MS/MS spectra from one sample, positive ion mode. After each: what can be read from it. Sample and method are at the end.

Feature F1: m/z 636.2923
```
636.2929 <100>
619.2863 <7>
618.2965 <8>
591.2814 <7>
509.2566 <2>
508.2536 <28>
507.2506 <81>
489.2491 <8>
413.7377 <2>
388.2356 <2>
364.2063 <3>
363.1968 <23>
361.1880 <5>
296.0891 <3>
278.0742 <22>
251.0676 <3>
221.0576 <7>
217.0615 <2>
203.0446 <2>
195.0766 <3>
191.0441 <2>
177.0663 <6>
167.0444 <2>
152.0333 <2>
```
C29H47N3NaO9S+; most likely C29H47N3O9S as [M+Na]+. No structure assigned. Class: Carboxylic acids and derivatives. (p = 0.86). Observed at 4.3 min.
Peak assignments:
m/z 636.2929 C29H47N3NaO9S+ precursor
m/z 507.2506 C24H40N2NaO6S+ loss of C5H7NO3
m/z 363.1968 C19H32NaO3S+
m/z 177.0663 C9H9N2O2+

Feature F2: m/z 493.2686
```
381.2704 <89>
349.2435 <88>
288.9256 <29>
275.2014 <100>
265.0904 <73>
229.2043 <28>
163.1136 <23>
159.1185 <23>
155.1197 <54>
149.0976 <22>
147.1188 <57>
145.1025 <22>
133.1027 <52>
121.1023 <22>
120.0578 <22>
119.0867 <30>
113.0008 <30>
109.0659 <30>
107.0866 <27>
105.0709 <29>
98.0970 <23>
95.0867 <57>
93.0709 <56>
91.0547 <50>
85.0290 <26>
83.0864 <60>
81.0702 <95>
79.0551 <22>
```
By mass alone: 98.0970 C6H12N+, 91.0547 C7H7+, 85.0290 C4H5O2+, 81.0702 C6H9+. Often a marker: 91.0547 (benzyl or tropylium); isomers are possible. No formula scored well. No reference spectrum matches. Observed at 4.3 min.

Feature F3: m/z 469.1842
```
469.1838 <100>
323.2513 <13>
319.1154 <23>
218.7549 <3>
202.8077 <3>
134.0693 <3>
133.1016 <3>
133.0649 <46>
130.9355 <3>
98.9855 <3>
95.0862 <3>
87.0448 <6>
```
Best ion formula, uncertain: C24H30NaO8+. (p = 0.54). Observed at 4.2 min.
Peak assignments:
m/z 469.1838 C24H30NaO8+ precursor
m/z 319.1154 C15H20NaO6+ loss of C9H10O2
m/z 133.1016 C10H13+
m/z 133.0649 C9H9O+
m/z 95.0862 C7H11+
m/z 87.0448 C4H7O2+

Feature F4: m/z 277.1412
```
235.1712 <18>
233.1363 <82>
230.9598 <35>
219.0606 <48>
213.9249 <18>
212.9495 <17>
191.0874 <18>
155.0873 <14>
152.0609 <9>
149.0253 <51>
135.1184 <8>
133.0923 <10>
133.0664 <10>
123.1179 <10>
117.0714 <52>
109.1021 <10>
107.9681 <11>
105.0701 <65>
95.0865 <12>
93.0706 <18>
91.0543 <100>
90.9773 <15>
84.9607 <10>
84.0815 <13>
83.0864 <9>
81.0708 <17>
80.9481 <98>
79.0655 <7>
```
By mass alone: 105.0701 C8H9+, 91.0543 C7H7+. Often a marker: 91.0543 (benzyl or tropylium); isomers are possible. No formula scored well. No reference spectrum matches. Observed at 4.2 min.

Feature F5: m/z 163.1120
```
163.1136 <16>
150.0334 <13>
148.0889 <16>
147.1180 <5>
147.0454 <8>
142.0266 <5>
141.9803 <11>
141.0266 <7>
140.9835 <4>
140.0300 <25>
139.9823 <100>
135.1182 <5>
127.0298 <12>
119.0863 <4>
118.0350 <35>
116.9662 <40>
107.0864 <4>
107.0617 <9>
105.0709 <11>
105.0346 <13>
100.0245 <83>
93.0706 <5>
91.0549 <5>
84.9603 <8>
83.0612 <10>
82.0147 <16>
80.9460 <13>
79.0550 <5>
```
Best ion formula, uncertain: C11H15O+. Some main peaks are unassigned, so the spectrum may be mixed. Observed at 4.3 min.

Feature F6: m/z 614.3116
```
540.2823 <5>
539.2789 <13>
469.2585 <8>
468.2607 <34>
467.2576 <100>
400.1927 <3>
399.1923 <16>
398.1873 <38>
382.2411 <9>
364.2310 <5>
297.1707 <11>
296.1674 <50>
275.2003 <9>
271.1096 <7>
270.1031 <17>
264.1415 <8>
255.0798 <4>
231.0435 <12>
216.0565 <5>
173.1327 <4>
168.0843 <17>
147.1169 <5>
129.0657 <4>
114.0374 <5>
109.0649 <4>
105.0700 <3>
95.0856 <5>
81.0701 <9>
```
C29H48N3O9S+; most likely C29H47N3O9S as [M+H]+. No structure assigned. This ion alone may not settle the call. (p = 0.81). Observed at 4.3 min.
Peak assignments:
m/z 539.2789 C27H43N2O7S+ loss of C2H5NO2
m/z 467.2576 C24H39N2O5S+ loss of C5H9NO4
m/z 398.1873 C19H30N2O5S+•
m/z 382.2411 C21H36NO3S+
m/z 364.2310 C21H34NO2S+
m/z 296.1674 C16H26NO2S+
m/z 275.2003 C18H27O2+
m/z 270.1031 C18H12N3+
m/z 264.1415 C15H22NOS+
m/z 168.0843 C9H14NS+
m/z 147.1169 C11H15+
m/z 114.0374 C5H8NS+
m/z 109.0649 C7H9O+
m/z 95.0856 C7H11+
m/z 81.0701 C6H9+

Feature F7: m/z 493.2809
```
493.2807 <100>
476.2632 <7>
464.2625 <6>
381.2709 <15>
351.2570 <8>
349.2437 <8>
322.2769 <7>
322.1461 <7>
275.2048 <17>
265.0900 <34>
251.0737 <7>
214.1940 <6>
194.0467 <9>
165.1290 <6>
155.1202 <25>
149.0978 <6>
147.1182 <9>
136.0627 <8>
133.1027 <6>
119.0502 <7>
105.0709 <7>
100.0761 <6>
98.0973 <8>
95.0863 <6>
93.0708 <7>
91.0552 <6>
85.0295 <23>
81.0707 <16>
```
Composition C28H37N4O4+; not identified further. This scan alone may not settle the call. Observed at 4.3 min.

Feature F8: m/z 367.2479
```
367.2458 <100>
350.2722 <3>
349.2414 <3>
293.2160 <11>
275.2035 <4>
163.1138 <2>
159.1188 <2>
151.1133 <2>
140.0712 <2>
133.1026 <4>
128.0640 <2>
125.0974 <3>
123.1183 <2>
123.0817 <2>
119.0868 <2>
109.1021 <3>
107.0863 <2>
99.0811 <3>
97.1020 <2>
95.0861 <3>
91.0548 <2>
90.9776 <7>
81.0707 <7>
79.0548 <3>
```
By mass alone: 140.0712 C7H10NO2+, 95.0861 C7H11+, 91.0548 C7H7+, 79.0548 C6H7+. Often a marker: 91.0548 (benzyl or tropylium); isomers are possible. No formula scored well. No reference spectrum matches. Observed at 4.4 min.

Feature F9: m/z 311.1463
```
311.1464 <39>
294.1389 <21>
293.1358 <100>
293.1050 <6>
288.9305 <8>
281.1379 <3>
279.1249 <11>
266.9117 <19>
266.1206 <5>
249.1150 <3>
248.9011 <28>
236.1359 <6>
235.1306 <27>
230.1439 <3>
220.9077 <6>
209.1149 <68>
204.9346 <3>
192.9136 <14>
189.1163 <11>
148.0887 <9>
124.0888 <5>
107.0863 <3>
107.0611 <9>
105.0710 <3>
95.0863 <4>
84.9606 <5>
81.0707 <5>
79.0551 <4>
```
C14H24NaO6+; most likely C14H24O6 as [M+Na]+. No structure assigned. (p = 0.80). Observed at 4.3 min.
Peak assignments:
m/z 311.1464 C14H24NaO6+ precursor
m/z 293.1358 C14H22NaO5+ loss of H2O
m/z 235.1306 C12H20NaO3+ loss of C2H4O3
m/z 209.1149 C10H18NaO3+ loss of C4H6O3
m/z 95.0863 C7H11+
m/z 81.0707 C6H9+

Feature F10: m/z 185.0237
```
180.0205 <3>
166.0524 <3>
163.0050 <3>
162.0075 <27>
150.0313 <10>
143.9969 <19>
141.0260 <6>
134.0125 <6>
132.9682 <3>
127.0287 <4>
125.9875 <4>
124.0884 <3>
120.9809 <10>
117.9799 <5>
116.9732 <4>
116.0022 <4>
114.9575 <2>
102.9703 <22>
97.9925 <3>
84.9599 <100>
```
Probably not a sample metabolite as such: calcium adduct ion, CaC5H9N2O3+. (p = 0.93). Observed at 4.2 min.

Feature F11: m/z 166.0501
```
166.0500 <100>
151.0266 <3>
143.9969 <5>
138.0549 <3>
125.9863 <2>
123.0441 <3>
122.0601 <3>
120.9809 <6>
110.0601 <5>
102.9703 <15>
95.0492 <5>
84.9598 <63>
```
Probably not a sample metabolite as such: calcium adduct ion, CaC2H12N3O3+. (p = 0.59). Observed at 4.2 min.

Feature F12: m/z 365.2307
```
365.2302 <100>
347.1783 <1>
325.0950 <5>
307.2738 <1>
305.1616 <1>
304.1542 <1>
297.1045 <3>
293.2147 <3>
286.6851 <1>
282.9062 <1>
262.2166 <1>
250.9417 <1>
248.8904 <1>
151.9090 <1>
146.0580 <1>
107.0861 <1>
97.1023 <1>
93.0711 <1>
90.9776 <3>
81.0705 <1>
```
By mass alone: 107.0861 C8H11+, 81.0705 C6H9+. No formula scored well. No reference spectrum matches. Observed at 4.2 min.

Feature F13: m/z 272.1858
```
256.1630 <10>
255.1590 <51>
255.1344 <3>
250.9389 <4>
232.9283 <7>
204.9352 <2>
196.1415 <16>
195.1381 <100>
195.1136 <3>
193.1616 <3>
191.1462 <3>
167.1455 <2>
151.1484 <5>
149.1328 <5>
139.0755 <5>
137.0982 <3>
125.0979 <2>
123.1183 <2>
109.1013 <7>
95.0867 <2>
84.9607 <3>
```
C14H26NO4+; most likely C14H22O4 as [M+NH4]+. No structure assigned. This scan alone may not settle the call. (p = 0.90). Observed at 4.2 min.
Peak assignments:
m/z 255.1590 C14H23O4+ loss of NH3
m/z 195.1381 C12H19O2+ loss of C2H7NO2
m/z 151.1484 C11H19+ loss of C3H7NO4
m/z 149.1328 C11H17+ loss of C3H9NO4
m/z 139.0755 C8H11O2+ loss of C6H15NO2
m/z 109.1013 C8H13+ loss of C6H13NO4

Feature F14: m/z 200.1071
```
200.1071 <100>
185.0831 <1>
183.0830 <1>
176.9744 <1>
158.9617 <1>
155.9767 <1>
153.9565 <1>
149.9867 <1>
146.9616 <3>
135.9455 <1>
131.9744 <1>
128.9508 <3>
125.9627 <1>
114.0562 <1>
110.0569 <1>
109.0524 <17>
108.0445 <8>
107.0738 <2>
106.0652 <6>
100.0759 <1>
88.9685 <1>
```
C13H14NO+; most likely C13H13NO as [M+H]+. No structure assigned. (p = 1.00). Observed at 4.3 min.
Peak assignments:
m/z 200.1071 C13H14NO+ precursor
m/z 109.0524 C6H7NO+•
m/z 108.0445 C6H6NO+ loss of C7H8
m/z 106.0652 C7H8N+ loss of C6H6O
m/z 100.0759 C5H10NO+ loss of C8H4
Ranked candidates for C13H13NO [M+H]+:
0.16 p-(p-Toluidino)phenol, Cc1ccc(Nc2ccc(O)cc2)cc1
0.03 4-(2-methylanilino)phenol, Cc1ccccc1Nc1ccc(O)cc1
0.81 other

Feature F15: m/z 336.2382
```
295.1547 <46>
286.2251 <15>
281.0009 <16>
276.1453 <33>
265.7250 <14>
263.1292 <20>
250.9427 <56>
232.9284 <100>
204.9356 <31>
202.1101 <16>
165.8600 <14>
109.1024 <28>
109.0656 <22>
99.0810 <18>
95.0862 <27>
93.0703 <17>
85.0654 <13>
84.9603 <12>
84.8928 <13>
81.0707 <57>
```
Best ion formula, uncertain: C16H34NO6+. The call may need more than this one scan. Some main peaks are unassigned, so the spectrum may be mixed. Observed at 4.3 min.

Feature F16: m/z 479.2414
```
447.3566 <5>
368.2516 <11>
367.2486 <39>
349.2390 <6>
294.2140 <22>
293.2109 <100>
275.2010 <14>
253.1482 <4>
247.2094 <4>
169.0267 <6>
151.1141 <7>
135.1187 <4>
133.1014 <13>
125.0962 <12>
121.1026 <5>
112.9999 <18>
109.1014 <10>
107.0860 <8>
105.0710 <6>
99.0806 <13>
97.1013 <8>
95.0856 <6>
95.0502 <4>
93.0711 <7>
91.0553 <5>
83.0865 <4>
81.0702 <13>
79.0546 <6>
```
By mass alone: 133.1014 C10H13+, 125.0962 C8H13O+, 109.1014 C8H13+, 107.0860 C8H11+, 99.0806 C6H11O+, 97.1013 C7H13+, 95.0856 C7H11+, 81.0702 C6H9+, 79.0546 C6H7+. No formula scored well. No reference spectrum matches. Observed at 4.3 min.

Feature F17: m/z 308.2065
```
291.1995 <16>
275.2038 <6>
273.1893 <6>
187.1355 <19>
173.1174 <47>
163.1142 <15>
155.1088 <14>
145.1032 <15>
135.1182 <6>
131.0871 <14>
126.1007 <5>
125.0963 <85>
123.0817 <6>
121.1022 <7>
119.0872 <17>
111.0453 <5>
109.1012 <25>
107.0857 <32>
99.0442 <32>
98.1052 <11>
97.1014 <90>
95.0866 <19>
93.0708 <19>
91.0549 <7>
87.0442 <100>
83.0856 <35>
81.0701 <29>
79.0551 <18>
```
By mass alone: 173.1174 C9H17O3+, 125.0963 C8H13O+, 107.0857 C8H11+, 99.0442 C5H7O2+, 97.1014 C7H13+, 91.0549 C7H7+, 87.0442 C4H7O2+, 83.0856 C6H11+, 81.0701 C6H9+. Candidate ion formulas, none certain: C14H30NO6+ 0.47. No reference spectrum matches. Observed at 4.3 min.

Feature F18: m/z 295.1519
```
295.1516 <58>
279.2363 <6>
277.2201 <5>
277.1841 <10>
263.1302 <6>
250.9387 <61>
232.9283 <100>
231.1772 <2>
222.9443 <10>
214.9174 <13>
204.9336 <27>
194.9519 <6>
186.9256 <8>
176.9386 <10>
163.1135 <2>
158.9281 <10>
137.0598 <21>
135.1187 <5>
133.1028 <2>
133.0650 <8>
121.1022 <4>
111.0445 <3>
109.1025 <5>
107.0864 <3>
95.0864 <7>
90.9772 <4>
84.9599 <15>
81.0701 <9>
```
Best ion formula, uncertain: C14H24NaO5+. This scan alone may not settle the call. Some main peaks are unassigned, so the spectrum may be mixed. Observed at 4.4 min.

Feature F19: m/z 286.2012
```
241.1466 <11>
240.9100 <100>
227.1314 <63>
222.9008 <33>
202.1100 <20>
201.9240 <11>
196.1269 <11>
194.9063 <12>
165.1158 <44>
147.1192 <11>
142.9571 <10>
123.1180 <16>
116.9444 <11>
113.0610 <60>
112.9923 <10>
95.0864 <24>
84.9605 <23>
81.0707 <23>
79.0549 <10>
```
Composition C15H28NO4+; not identified further. This scan alone may not settle the call. Some main peaks are unassigned, so the spectrum may be mixed. Observed at 4.2 min.

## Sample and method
Species: Zea mays
MS platform: Q-Exactive
Study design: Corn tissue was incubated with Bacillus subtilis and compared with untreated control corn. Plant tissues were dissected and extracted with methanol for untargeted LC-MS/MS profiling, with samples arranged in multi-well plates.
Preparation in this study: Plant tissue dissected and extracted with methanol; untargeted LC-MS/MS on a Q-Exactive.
Treatment: untreated control
Extract: methanol
Material: corn plant tissue
Project: Corn-Bacillus Interaction V
